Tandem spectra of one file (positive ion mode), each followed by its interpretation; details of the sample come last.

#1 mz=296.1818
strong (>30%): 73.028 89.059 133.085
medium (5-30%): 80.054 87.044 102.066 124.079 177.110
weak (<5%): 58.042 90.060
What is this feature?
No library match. No formula scored well. By mass alone: 133.085 C6H13O3+, 89.059 C4H9O2+, 73.028 C3H5O2+. tR 3.6 min.

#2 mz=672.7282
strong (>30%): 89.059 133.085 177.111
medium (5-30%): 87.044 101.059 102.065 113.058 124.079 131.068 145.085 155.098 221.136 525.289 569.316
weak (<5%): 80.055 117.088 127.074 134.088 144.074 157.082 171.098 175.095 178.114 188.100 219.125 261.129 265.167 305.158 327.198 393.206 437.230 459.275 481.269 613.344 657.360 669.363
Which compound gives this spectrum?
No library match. No formula scored well. By mass alone: 145.085 C7H13O3+, 102.065 C3H8N3O+, 101.059 C5H9O2+, 89.059 C4H9O2+, 87.044 C4H7O2+. tR 4.5 min.

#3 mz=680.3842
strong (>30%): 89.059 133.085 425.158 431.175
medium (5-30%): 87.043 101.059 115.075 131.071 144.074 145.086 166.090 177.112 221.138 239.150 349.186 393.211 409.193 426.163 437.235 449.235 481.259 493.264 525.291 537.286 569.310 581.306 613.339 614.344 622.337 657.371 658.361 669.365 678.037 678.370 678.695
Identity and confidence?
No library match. No formula scored well. By mass alone: 145.086 C7H13O3+, 133.085 C6H13O3+, 101.059 C5H9O2+, 89.059 C4H9O2+. tR 4.5 min.

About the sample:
Source given for the study: Marine Sediment
MS platform: impact
Method: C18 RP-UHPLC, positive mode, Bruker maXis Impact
Material: marine reef sediment
Extract: 50% methanol
Project: SEED Sediment Samples Dec 2018
